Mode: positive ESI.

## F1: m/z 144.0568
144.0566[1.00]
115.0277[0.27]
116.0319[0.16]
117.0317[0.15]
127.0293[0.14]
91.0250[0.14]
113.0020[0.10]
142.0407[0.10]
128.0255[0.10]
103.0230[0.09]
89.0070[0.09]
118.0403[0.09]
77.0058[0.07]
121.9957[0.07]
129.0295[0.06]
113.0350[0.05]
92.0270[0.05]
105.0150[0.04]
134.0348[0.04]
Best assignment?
Precursor loses NH3 to 127.0293. Small ions: 118.0403 C6H4N3+. No confident formula. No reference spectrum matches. It comes off at 18 s.

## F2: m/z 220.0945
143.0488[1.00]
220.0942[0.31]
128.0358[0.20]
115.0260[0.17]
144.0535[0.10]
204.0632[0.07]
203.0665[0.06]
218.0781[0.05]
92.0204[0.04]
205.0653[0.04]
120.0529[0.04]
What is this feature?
Candidate ion formulas, none certain: C10H15NNaO3+ (54% of fragment height). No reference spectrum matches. It comes off at 132 s.

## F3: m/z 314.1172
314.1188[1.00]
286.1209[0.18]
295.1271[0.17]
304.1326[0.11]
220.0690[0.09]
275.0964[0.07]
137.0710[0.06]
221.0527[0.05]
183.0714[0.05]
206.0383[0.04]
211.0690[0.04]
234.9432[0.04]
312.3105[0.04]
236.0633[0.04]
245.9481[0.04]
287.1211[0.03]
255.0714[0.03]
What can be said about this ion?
Precursor loses CO to 286.1209. Small ions: 137.0710 C7H9N2O+. No confident formula. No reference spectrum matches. It comes off at 142 s.

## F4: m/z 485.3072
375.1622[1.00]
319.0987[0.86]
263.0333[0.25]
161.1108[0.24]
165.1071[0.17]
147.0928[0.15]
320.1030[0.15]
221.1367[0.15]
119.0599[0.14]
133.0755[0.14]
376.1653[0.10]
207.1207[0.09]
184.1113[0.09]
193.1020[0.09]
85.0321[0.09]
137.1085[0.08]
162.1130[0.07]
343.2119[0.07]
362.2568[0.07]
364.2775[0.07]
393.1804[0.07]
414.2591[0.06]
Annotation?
Small ions: 133.0755 C8H9N2+, 119.0599 C7H7N2+. No confident formula. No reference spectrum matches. It comes off at 212 s.

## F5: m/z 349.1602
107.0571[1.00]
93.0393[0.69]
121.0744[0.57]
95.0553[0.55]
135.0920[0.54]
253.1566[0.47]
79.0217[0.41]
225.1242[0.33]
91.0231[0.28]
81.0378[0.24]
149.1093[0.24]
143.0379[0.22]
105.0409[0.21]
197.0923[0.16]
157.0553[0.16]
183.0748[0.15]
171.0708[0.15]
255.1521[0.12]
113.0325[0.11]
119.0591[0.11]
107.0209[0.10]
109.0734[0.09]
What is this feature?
Small ions: 135.0920 C8H11N2+. No confident formula. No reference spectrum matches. It comes off at 268 s.

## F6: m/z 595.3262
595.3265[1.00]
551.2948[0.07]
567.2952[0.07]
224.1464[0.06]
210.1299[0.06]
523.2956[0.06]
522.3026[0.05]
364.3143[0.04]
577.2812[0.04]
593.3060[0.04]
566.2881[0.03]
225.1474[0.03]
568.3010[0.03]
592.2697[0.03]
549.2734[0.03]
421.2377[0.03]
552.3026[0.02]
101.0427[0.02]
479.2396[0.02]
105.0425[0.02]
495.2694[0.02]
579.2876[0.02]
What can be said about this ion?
Precursor loses C2H4 to 567.2952. No confident formula. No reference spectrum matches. It comes off at 311 s.

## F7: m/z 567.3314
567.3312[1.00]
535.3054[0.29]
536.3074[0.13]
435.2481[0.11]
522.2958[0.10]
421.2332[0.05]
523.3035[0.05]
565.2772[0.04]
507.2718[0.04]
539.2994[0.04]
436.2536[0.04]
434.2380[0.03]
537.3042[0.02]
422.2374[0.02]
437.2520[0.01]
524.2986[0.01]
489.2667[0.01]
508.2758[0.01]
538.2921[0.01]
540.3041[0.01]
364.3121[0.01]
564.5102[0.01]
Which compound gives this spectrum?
Precursor loses C2H4 to 539.2994, CH4O to 535.3054. No confident formula. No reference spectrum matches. It comes off at 314 s.

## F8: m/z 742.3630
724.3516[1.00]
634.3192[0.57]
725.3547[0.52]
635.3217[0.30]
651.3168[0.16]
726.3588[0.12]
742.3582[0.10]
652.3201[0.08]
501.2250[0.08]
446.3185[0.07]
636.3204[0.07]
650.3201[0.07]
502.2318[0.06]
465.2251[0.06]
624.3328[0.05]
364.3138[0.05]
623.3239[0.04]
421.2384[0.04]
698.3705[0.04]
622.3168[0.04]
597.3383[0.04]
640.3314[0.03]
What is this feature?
Precursor loses H2O to 724.3516. No confident formula. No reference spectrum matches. It comes off at 315 s.

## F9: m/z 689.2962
689.2955[1.00] "precursor"
601.2792[0.82]
602.2845[0.62]
657.2719[0.25]
598.2537[0.24]
603.2866[0.19]
658.2752[0.14] "C37H39N4NaO6+•"
599.2578[0.13]
579.2983[0.12]
587.2600[0.11] "C31H38N3NaO7+•"
629.2722[0.10] "C36H38N4NaO5+ (C2H4O2 lost)"
630.2742[0.05]
588.2647[0.05]
580.3041[0.04]
555.2344[0.04] "C32H36NaO7+ (C6H6N4 lost)"
523.2065[0.04]
597.2542[0.04]
614.2553[0.04]
543.2711[0.04]
604.2944[0.03]
661.3017[0.03]
549.2796[0.03]
What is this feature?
Ion C38H42N4NaO7+, likely [M+Na]+ of C38H42N4O7; structure open. This ion alone may not settle the call. It comes off at 343 s.

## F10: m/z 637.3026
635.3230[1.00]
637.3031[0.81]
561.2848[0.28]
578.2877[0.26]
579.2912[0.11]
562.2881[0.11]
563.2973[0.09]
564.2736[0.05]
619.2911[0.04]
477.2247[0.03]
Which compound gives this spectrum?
Best ion formula, uncertain: C37H41N4O6+. It comes off at 356 s.

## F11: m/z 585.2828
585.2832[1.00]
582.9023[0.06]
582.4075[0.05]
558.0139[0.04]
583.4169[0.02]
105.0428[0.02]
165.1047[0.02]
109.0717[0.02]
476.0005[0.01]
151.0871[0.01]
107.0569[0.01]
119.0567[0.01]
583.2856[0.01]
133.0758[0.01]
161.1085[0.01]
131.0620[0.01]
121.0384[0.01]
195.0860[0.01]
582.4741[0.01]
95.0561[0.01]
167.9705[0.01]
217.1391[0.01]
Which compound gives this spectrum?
Small ions: 151.0871 C8H11N2O+, 133.0758 C8H9N2+. No confident formula. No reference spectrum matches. It comes off at 367 s.

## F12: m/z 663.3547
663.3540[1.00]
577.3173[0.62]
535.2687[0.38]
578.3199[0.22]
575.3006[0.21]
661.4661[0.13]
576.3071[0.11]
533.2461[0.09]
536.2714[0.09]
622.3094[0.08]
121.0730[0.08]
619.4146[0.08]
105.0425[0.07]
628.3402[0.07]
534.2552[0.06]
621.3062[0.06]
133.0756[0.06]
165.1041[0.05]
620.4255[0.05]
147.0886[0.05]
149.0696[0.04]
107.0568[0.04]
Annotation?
Small ions: 133.0756 C8H9N2+. No confident formula. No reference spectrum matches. It comes off at 388 s.

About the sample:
Organism: Moorena bouillonii
Instrument: impact HD
Latitude and longitude as deposited: 10.57 N, 72.63 E
Setting: Lakshadweep Islands
Extract: dichloromethane-methanol (2:1)
Material: cyanobacterial biomass
Shrimp association: shrimp
Dataset: Moorena bouillonii extracts
Keywords: Cyanobacterium, Moorena bouillonii
Repository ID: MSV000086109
